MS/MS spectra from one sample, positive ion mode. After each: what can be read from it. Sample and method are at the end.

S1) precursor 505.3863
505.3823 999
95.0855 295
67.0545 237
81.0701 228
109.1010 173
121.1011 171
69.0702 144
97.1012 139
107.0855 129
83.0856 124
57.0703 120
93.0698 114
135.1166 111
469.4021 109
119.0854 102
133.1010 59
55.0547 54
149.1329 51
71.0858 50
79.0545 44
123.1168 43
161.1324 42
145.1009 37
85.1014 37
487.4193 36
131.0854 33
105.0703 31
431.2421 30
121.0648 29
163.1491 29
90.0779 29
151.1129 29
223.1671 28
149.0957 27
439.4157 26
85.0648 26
By mass alone: 161.1324 C12H17+, 149.1329 C11H17+, 149.0957 C10H13O+, 145.1009 C11H13+, 135.1166 C10H15+, 133.1010 C10H13+, 131.0854 C10H11+, 123.1168 C9H15+, 121.1011 C9H13+, 121.0648 C8H9O+, 119.0854 C9H11+, 109.1010 C8H13+, 107.0855 C8H11+, 105.0703 C8H9+, 97.1012 C7H13+, 95.0855 C7H11+, 93.0698 C7H9+, 85.1014 C6H13+, 85.0648 C5H9O+, 83.0856 C6H11+, 81.0701 C6H9+, 79.0545 C6H7+, 71.0858 C5H11+, 69.0702 C5H9+, 67.0545 C5H7+, 57.0703 C4H9+, 55.0547 C4H7+. Ranked ion formulas (unconfirmed): C31H53O5+ (score 0.37, explains 95%). Eluted at 521 s.

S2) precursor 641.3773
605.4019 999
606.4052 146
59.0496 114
Mass differences fit HCl to 605.4019. By mass alone: 59.0496 C3H7O+. Eluted at 521 s.

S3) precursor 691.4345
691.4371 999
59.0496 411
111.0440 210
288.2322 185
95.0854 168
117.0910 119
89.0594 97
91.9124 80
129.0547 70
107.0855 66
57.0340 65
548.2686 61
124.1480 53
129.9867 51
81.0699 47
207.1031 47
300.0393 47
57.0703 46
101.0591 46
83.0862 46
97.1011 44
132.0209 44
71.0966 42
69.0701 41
By mass alone: 129.0547 C6H9O3+, 117.0910 C6H13O2+, 111.0440 C6H7O2+, 107.0855 C8H11+, 97.1011 C7H13+, 95.0854 C7H11+, 89.0594 C4H9O2+, 81.0699 C6H9+, 69.0701 C5H9+, 59.0496 C3H7O+, 57.0703 C4H9+, 57.0340 C3H5O+. Possible markers: 89.0594 (polyethylene glycol unit). Eluted at 522 s.

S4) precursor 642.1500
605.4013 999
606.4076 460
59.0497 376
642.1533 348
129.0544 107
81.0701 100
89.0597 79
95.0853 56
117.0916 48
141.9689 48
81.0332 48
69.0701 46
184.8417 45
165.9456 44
By mass alone: 129.0544 C6H9O3+, 95.0853 C7H11+, 89.0597 C4H9O2+, 81.0701 C6H9+, 59.0497 C3H7O+. Eluted at 523 s.

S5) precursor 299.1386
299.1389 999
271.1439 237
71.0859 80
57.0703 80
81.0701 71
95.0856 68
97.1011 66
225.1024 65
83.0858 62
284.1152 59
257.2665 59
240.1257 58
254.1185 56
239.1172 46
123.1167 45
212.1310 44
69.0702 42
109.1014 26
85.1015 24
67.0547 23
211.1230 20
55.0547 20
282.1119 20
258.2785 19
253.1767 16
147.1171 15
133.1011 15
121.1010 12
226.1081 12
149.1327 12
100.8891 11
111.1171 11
Best ion formula, uncertain: C17H19N2O3+. The call may need more than this one scan. (p = 0.81). Eluted at 523 s.
Annotated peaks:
55.0547 C4H7+
57.0703 C4H9+
67.0547 C5H7+
69.0702 C5H9+
71.0859 C5H11+
81.0701 C6H9+
83.0858 C6H11+
85.1015 C6H13+
95.0856 C7H11+
97.1011 C7H13+
109.1014 C8H13+
121.1010 C9H13+
123.1167 C9H15+
133.1011 C10H13+
147.1171 C11H15+
211.1230 C14H15N2+
212.1310 C14H16N2+•
225.1024 C14H13N2O+
239.1172 C15H15N2O+
240.1257 C15H16N2O+•
254.1185 C16H16NO2+
271.1439 C16H19N2O2+
282.1119 C17H16NO3+
284.1152 C16H16N2O3+•
299.1389 precursor

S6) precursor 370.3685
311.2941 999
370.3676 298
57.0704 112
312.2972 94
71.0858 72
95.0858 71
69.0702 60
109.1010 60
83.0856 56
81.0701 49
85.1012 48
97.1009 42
[M]+ of C23H48NO2; a weak lead is Choline stearate, CCCCCCCCCCCCCCCCCC(=O)OCC[N+](C)(C)C or something close to it. Class: Organonitrogen compounds. (p = 0.52). Eluted at 524 s.
Annotated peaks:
57.0704 C4H9+
69.0702 C5H9+
71.0858 C5H11+
81.0701 C6H9+
83.0856 C6H11+
85.1012 C6H13+
95.0858 C7H11+
97.1009 C7H13+
109.1010 C8H13+
311.2941 C20H39O2+
370.3676 precursor
Structure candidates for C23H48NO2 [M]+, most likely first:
0.45 Choline stearate, CCCCCCCCCCCCCCCCCC(=O)OCC[N+](C)(C)C
0.55 other

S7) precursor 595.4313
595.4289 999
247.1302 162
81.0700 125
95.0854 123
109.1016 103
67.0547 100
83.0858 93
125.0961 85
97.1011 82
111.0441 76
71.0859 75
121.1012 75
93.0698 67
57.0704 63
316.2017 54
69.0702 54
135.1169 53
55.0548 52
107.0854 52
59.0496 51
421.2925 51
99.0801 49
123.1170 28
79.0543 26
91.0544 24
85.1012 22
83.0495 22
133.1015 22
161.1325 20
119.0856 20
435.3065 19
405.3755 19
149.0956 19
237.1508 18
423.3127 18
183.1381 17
By mass alone: 161.1325 C12H17+, 135.1169 C10H15+, 133.1015 C10H13+, 125.0961 C8H13O+, 123.1170 C9H15+, 121.1012 C9H13+, 119.0856 C9H11+, 111.0441 C6H7O2+, 109.1016 C8H13+, 107.0854 C8H11+, 99.0801 C6H11O+, 97.1011 C7H13+, 95.0854 C7H11+, 93.0698 C7H9+, 91.0544 C7H7+, 85.1012 C6H13+, 83.0858 C6H11+, 83.0495 C5H7O+, 81.0700 C6H9+, 79.0543 C6H7+, 71.0859 C5H11+, 69.0702 C5H9+, 67.0547 C5H7+, 59.0496 C3H7O+, 57.0704 C4H9+, 55.0548 C4H7+. Eluted at 524 s.

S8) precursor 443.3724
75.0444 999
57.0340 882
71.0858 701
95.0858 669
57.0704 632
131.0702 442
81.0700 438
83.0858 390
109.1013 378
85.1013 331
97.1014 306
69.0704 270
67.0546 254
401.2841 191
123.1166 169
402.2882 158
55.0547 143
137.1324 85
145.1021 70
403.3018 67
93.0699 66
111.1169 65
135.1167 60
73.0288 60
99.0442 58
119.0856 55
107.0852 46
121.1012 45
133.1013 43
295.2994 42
Best ion formula, uncertain: C26H51O5+. Eluted at 525 s.
Annotated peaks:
55.0547 C4H7+
57.0340 C3H5O+
57.0704 C4H9+
67.0546 C5H7+
69.0704 C5H9+
71.0858 C5H11+
73.0288 C3H5O2+
75.0444 C3H7O2+
81.0700 C6H9+
83.0858 C6H11+
85.1013 C6H13+
93.0699 C7H9+
95.0858 C7H11+
97.1014 C7H13+
99.0442 C5H7O2+
107.0852 C8H11+
109.1013 C8H13+
111.1169 C8H15+
119.0856 C9H11+
121.1012 C9H13+
123.1166 C9H15+
131.0702 C6H11O3+
133.1013 C10H13+
135.1167 C10H15+
137.1324 C10H17+
145.1021 C11H13+
295.2994 C20H39O+

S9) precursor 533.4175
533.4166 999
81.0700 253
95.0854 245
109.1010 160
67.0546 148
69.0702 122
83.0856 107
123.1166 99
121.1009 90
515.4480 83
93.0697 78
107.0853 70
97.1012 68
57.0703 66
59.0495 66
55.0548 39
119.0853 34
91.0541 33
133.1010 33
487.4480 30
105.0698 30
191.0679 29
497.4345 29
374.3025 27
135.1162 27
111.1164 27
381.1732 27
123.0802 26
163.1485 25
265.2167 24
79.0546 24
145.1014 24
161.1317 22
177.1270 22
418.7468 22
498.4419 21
By mass alone: 163.1485 C12H19+, 145.1014 C11H13+, 135.1162 C10H15+, 133.1010 C10H13+, 123.1166 C9H15+, 123.0802 C8H11O+, 121.1009 C9H13+, 119.0853 C9H11+, 111.1164 C8H15+, 109.1010 C8H13+, 107.0853 C8H11+, 105.0698 C8H9+, 97.1012 C7H13+, 95.0854 C7H11+, 93.0697 C7H9+, 91.0541 C7H7+, 83.0856 C6H11+, 81.0700 C6H9+, 79.0546 C6H7+, 69.0702 C5H9+, 67.0546 C5H7+, 59.0495 C3H7O+, 57.0703 C4H9+, 55.0548 C4H7+. Ranked ion formulas (unconfirmed): C33H57O5+ (score 0.37, explains 92%). Eluted at 527 s.

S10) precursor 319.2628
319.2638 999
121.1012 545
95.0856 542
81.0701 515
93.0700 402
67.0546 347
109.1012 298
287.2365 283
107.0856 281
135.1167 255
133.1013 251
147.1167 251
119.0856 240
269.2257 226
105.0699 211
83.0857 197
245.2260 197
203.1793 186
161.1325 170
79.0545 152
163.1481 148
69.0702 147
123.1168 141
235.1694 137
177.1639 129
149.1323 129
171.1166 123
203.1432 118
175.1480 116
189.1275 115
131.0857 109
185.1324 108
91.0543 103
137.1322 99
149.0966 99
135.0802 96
Tentatively the lipid FA 20:3;O methyl ester (C21H36O3, [M+H-H2O]+). (p = 0.74). Eluted at 527 s.
Annotated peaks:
67.0546 C5H7+
69.0702 C5H9+
79.0545 C6H7+
81.0701 C6H9+
83.0857 C6H11+
91.0543 C7H7+
93.0700 C7H9+
95.0856 C7H11+
105.0699 C8H9+
107.0856 C8H11+
109.1012 C8H13+
119.0856 C9H11+
121.1012 C9H13+
123.1168 C9H15+
131.0857 C10H11+
133.1013 C10H13+
135.0802 C9H11O+
135.1167 C10H15+
137.1322 C10H17+
147.1167 C11H15+
149.0966 C10H13O+
149.1323 C11H17+
161.1325 C12H17+
163.1481 C12H19+
171.1166 C13H15+
175.1480 C13H19+
177.1639 C13H21+
189.1275 C13H17O+
203.1432 C14H19O+
203.1793 C15H23+
235.1694 C15H23O2+
245.2260 C18H29+
269.2257 C20H29+
287.2365 C20H31O+
319.2638 precursor

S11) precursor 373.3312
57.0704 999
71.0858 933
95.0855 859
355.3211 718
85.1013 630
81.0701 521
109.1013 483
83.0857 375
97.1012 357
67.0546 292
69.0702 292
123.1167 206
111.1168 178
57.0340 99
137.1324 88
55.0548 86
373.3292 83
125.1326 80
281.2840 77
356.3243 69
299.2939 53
Likely the lipid MG 19:0 (C22H44O4, [M+H]+). (p = 0.81). Eluted at 527 s.
Annotated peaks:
55.0548 C4H7+
57.0340 C3H5O+
57.0704 C4H9+
67.0546 C5H7+
69.0702 C5H9+
71.0858 C5H11+
81.0701 C6H9+
83.0857 C6H11+
85.1013 C6H13+
95.0855 C7H11+
97.1012 C7H13+
109.1013 C8H13+
111.1168 C8H15+
123.1167 C9H15+
125.1326 C9H17+
137.1324 C10H17+
281.2840 C19H37O+
299.2939 C19H39O2+
355.3211 C22H43O3+
373.3292 precursor

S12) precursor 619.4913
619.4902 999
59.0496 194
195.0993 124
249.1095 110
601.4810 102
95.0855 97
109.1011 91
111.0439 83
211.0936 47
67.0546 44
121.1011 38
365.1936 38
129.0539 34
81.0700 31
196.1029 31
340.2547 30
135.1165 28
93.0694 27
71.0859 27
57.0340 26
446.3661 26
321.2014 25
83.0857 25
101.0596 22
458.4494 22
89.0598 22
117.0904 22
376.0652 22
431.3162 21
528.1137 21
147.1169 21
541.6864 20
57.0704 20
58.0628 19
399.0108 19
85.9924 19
Mass differences fit H2O to 601.4810. By mass alone: 147.1169 C11H15+, 135.1165 C10H15+, 121.1011 C9H13+, 111.0439 C6H7O2+, 109.1011 C8H13+, 101.0596 C5H9O2+, 95.0855 C7H11+, 93.0694 C7H9+, 89.0598 C4H9O2+, 83.0857 C6H11+, 81.0700 C6H9+, 71.0859 C5H11+, 67.0546 C5H7+, 59.0496 C3H7O+, 57.0704 C4H9+, 57.0340 C3H5O+. Ranked ion formulas (unconfirmed): C36H68NaO6+ (score 0.13, explains 85%). Eluted at 528 s.

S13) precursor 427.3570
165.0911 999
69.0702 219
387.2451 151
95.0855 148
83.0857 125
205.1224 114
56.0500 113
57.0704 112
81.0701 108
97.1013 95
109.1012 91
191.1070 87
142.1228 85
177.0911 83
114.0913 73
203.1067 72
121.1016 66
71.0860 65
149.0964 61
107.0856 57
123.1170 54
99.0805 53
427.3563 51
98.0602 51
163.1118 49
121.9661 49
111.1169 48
[M+H]+ of C29H46O2; a weak lead is CC(C)=CCCC(C)=CCCC(C)CCCC1(C)CCc2c(C)c(O)c(C)c(C)c2O1 or something close to it. Class: Prenol lipids. (p = 0.51). Eluted at 528 s.
Annotated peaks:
57.0704 C4H9+
69.0702 C5H9+
71.0860 C5H11+
81.0701 C6H9+
83.0857 C6H11+
95.0855 C7H11+
97.1013 C7H13+
99.0805 C6H11O+
107.0856 C8H11+
109.1012 C8H13+
111.1169 C8H15+
121.1016 C9H13+
123.1170 C9H15+
149.0964 C10H13O+
163.1118 C11H15O+
165.0911 C10H13O2+
177.0911 C11H13O2+
191.1070 C12H15O2+
203.1067 C13H15O2+
205.1224 C13H17O2+
427.3563 precursor
Structure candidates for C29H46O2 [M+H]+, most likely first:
0.34 CC(C)=CCCC(C)=CCCC(C)CCCC1(C)CCc2c(C)c(O)c(C)c(C)c2O1
0.66 other

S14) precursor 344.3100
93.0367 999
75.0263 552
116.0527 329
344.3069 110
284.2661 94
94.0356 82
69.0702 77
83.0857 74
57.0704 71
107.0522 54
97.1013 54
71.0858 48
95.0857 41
By mass alone: 97.1013 C7H13+, 83.0857 C6H11+, 69.0702 C5H9+, 57.0704 C4H9+. Eluted at 529 s.

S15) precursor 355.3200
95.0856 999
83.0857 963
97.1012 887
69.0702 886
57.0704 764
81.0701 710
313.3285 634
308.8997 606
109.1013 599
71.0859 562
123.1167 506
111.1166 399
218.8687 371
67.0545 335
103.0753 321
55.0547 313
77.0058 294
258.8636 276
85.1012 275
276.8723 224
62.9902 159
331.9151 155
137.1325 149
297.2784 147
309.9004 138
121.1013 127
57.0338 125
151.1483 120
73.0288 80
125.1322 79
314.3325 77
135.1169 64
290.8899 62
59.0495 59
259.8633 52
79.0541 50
Likely formula C22H42O3 ([M+H]+, ion C22H43O3+). (p = 0.84). Eluted at 529 s.
Annotated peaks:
55.0547 C4H7+
57.0338 C3H5O+
57.0704 C4H9+
59.0495 C3H7O+
67.0545 C5H7+
69.0702 C5H9+
71.0859 C5H11+
73.0288 C3H5O2+
79.0541 C6H7+
81.0701 C6H9+
83.0857 C6H11+
85.1012 C6H13+
95.0856 C7H11+
97.1012 C7H13+
103.0753 C5H11O2+
109.1013 C8H13+
111.1166 C8H15+
121.1013 C9H13+
123.1167 C9H15+
125.1322 C9H17+
135.1169 C10H15+
137.1325 C10H17+
151.1483 C11H19+
297.2784 C19H37O2+

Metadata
Sample origin: Mus musculus
Acquired on: Q Exactive
Extract: methanol-water (4:1)
Strain: C57BL/6N
Material: serum
Method: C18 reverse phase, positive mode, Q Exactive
Treatment: sleep deprivation
Title: ONR Primary - plasma
